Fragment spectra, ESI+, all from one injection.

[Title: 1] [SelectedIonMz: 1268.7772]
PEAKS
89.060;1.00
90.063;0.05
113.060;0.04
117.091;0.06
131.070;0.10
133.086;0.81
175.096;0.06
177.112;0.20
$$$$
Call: [M+NH4]+ of C56H114O29; best candidate, uncertain: OCCOCCOCCOCCOCCOCCOCCOCCOCCOCCOCCOCCOCCOCCOCCOCCOCCOCCOCCOCCOCCOCCOCCOCCOCCOCCOCCOCCO. Estimated probability 0.51. Retention 10.5 min.
Structure candidates for C56H114O29 [M+NH4]+, most likely first: OCCOCCOCCOCCOCCOCCOCCOCCOCCOCCOCCOCCOCCOCCOCCOCCOCCOCCOCCOCCOCCOCCOCCOCCOCCOCCOCCOCCO: 51% | something else: 49%
Assigned peaks: 89.060 = C4H9O2+ | 113.060 = C6H9O2+ | 117.091 = C6H13O2+ | 131.070 = C6H11O3+

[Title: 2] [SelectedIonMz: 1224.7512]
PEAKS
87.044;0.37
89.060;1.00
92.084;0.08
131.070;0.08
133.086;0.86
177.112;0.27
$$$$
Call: Likely formula C54H110O28 ([M+NH4]+, ion C54H114NO28+). Estimated probability 0.76. Retention 10.5 min.
Structure candidates for C54H110O28 [M+NH4]+, most likely first: heptacosaethylene glycol, OCCOCCOCCOCCOCCOCCOCCOCCOCCOCCOCCOCCOCCOCCOCCOCCOCCOCCOCCOCCOCCOCCOCCOCCOCCOCCOCCO: 43% | something else: 57%
Assigned peaks: 87.044 = C4H7O2+ | 89.060 = C4H9O2+ | 131.070 = C6H11O3+ | 177.112 = C8H17O4+

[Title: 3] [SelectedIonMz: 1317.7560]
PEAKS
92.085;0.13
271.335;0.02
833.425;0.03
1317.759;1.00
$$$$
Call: Ion formula probably C58H118NaO30+. Another ion of the same compound would help confirm this. Retention 10.6 min.

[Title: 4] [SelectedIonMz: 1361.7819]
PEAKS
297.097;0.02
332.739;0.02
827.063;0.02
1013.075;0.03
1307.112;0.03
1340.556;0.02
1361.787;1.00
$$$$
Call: Ion formula probably C60H122NaO31+. Another ion of the same compound would help confirm this. Retention 10.6 min.

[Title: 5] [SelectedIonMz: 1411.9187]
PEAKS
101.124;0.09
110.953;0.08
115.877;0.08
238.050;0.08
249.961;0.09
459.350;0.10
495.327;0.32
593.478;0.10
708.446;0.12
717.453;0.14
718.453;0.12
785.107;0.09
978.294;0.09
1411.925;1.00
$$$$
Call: Ion formula probably C78H132NaO20+. This scan alone may not settle the call. Retention 12.7 min.

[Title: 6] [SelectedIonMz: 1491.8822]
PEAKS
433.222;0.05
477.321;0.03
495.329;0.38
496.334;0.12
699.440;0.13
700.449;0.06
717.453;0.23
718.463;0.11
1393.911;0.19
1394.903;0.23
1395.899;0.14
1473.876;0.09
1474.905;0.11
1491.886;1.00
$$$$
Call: Precursor loses H2O to 1473.876, H3PO4 to 1393.911. Retention 14.2 min.

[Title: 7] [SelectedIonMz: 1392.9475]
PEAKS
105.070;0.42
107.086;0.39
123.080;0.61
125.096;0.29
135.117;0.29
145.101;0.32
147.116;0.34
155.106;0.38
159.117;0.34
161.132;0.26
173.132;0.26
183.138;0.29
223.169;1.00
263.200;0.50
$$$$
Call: Ion formula probably C77H134NO20+. Another ion of the same compound would help confirm this. Estimated probability 0.69. Retention 14.2 min.
Assigned peaks: 105.070 = C8H9+ | 107.086 = C8H11+

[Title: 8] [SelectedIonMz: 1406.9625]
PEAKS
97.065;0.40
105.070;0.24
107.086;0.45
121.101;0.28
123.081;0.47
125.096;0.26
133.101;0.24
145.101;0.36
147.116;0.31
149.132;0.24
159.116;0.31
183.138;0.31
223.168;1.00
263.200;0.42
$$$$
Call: Ion formula probably C78H136NO20+. Estimated probability 0.51. Retention 14.3 min.
Assigned peaks: 97.065 = C6H9O+ | 105.070 = C8H9+ | 107.086 = C8H11+

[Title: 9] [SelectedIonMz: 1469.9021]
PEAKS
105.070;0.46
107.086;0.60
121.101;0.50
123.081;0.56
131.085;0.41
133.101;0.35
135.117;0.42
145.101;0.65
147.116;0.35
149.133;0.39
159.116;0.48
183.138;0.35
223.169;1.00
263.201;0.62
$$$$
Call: By mass alone: 107.086 C8H11+, 105.070 C8H9+. Retention 14.4 min.

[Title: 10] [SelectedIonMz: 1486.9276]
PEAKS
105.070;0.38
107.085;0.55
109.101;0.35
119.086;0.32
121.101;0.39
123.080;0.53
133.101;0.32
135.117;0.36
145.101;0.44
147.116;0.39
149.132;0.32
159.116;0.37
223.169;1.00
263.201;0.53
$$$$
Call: By mass alone: 119.086 C9H11+, 109.101 C8H13+, 107.085 C8H11+, 105.070 C8H9+. Retention 14.4 min.

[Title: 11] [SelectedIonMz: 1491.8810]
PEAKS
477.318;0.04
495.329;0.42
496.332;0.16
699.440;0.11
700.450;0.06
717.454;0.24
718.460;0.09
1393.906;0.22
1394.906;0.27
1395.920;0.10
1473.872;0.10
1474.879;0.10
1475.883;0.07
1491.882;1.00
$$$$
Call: Precursor loses H2O to 1473.872, H3PO4 to 1393.906. Retention 14.9 min.

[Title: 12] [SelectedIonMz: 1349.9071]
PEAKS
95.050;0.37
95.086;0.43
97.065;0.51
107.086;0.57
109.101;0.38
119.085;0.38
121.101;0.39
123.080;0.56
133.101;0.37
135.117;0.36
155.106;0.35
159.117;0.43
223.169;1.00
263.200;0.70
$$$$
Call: By mass alone: 119.085 C9H11+, 109.101 C8H13+, 107.086 C8H11+, 97.065 C6H9O+, 95.086 C7H11+, 95.050 C6H7O+. Retention 15.1 min.

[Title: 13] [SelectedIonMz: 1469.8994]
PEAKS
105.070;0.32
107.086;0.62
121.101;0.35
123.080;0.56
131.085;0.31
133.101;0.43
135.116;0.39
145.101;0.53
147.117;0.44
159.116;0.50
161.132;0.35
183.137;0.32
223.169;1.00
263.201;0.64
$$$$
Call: By mass alone: 107.086 C8H11+, 105.070 C8H9+. Retention 15.2 min.

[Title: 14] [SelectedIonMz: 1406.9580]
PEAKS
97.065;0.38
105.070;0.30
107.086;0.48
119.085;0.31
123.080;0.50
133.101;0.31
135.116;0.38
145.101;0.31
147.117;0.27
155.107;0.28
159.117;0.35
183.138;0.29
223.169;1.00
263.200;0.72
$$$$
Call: Ion formula probably C78H136NO20+. Estimated probability 0.51. Retention 15.2 min.
Assigned peaks: 97.065 = C6H9O+ | 105.070 = C8H9+ | 107.086 = C8H11+ | 119.085 = C9H11+

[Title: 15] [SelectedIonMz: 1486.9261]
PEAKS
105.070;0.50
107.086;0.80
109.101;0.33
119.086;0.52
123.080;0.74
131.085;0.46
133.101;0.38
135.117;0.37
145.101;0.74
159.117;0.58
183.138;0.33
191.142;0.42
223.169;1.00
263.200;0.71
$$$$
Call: By mass alone: 119.086 C9H11+, 109.101 C8H13+, 107.086 C8H11+, 105.070 C8H9+. Retention 15.3 min.

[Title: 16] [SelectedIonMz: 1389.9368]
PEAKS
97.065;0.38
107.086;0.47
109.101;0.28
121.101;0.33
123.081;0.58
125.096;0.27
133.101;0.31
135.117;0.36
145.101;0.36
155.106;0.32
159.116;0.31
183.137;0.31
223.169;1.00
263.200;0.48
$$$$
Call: Ion formula probably C78H133O20+. Estimated probability 0.81. Retention 15.5 min.
Assigned peaks: 97.065 = C6H9O+ | 107.086 = C8H11+ | 109.101 = C8H13+

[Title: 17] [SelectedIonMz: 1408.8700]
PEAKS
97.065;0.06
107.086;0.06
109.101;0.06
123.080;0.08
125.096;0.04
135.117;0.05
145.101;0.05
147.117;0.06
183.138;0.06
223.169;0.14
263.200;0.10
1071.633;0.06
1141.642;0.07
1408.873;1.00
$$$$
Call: By mass alone: 109.101 C8H13+, 107.086 C8H11+, 97.065 C6H9O+. Retention 15.6 min.

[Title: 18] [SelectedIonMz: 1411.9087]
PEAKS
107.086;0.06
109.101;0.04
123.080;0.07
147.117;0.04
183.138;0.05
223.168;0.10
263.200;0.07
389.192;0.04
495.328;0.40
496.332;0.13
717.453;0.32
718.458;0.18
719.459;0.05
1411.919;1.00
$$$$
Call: By mass alone: 109.101 C8H13+, 107.086 C8H11+. Retention 15.8 min.

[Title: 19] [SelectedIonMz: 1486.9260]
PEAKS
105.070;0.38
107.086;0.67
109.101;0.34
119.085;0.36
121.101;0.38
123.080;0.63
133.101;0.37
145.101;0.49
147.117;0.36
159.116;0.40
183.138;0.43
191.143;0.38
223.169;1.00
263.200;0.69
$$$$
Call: By mass alone: 119.085 C9H11+, 109.101 C8H13+, 107.086 C8H11+, 105.070 C8H9+. Retention 15.8 min.

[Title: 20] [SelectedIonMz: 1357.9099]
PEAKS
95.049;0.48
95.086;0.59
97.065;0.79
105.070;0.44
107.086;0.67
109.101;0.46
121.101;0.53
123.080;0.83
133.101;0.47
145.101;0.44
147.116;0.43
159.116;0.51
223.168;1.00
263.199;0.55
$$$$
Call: Ion formula probably C77H129O19+. Estimated probability 0.78. Retention 16.0 min.
Assigned peaks: 95.049 = C6H7O+ | 95.086 = C7H11+ | 97.065 = C6H9O+ | 105.070 = C8H9+ | 107.086 = C8H11+ | 109.101 = C8H13+

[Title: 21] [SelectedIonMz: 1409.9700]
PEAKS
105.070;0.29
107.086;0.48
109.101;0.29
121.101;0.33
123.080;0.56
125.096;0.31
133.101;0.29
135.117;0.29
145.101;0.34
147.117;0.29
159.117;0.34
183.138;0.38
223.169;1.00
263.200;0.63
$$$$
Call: Ion formula probably C77H137N2O20+. Another ion of the same compound would help confirm this. Estimated probability 0.75. Retention 16.1 min.
Assigned peaks: 105.070 = C8H9+ | 107.086 = C8H11+ | 109.101 = C8H13+

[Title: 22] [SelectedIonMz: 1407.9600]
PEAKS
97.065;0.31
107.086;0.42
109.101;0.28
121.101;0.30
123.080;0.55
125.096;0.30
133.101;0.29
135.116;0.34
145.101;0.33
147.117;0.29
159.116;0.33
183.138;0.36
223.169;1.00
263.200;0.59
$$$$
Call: Ion formula probably C78H136NO20+. What was isolated is the M+1 isotope of that ion. Estimated probability 0.81. Retention 16.2 min.

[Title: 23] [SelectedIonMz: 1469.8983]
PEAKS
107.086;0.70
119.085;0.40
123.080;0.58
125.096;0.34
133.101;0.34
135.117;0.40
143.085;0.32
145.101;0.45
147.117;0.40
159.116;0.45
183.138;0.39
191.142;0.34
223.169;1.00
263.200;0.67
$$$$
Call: By mass alone: 143.085 C11H11+, 119.085 C9H11+, 107.086 C8H11+. Retention 16.2 min.

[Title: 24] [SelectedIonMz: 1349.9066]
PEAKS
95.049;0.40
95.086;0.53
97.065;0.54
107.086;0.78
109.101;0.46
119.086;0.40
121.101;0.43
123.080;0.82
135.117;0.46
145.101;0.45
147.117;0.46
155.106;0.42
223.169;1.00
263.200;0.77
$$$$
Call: By mass alone: 119.086 C9H11+, 109.101 C8H13+, 107.086 C8H11+, 97.065 C6H9O+, 95.086 C7H11+, 95.049 C6H7O+. Retention 16.4 min.

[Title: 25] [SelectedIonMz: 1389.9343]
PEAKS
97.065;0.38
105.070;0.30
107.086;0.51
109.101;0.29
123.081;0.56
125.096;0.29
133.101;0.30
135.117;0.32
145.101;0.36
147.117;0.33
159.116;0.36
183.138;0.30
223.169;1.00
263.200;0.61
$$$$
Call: Ion formula probably C78H133O20+. Estimated probability 0.81. Retention 16.4 min.
Assigned peaks: 97.065 = C6H9O+ | 105.070 = C8H9+ | 107.086 = C8H11+ | 109.101 = C8H13+

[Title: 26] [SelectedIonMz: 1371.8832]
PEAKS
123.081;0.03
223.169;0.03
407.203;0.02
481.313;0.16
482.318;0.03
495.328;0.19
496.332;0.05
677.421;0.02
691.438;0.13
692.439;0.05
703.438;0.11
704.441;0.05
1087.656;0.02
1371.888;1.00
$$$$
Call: Not annotated. Retention 16.5 min.

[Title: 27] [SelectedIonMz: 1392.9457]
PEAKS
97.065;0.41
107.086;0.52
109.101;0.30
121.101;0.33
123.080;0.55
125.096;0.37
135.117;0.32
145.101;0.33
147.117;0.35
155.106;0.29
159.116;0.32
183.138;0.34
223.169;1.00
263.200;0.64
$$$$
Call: Ion formula probably C77H134NO20+. Estimated probability 0.78. Retention 16.6 min.
Assigned peaks: 97.065 = C6H9O+ | 107.086 = C8H11+ | 109.101 = C8H13+

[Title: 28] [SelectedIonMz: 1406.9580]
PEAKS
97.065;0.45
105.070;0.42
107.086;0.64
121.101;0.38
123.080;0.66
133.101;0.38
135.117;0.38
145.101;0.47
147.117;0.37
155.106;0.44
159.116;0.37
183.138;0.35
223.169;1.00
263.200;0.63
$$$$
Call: Ion formula probably C78H136NO20+. Estimated probability 0.51. Retention 16.7 min.
Assigned peaks: 97.065 = C6H9O+ | 105.070 = C8H9+ | 107.086 = C8H11+

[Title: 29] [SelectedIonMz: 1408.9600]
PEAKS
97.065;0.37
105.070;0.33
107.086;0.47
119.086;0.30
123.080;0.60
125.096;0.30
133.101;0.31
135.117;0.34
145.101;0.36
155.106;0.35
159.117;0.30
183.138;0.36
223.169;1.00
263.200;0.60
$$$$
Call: By mass alone: 119.086 C9H11+, 107.086 C8H11+, 105.070 C8H9+, 97.065 C6H9O+. Retention 16.7 min.

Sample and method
Species: Theonella swinhoei
Acquired on: Q Exactive
Preparation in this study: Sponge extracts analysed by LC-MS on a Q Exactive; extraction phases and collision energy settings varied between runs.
Method: stepped collision energy
Title: Theonella swinhoei (white chemotype)
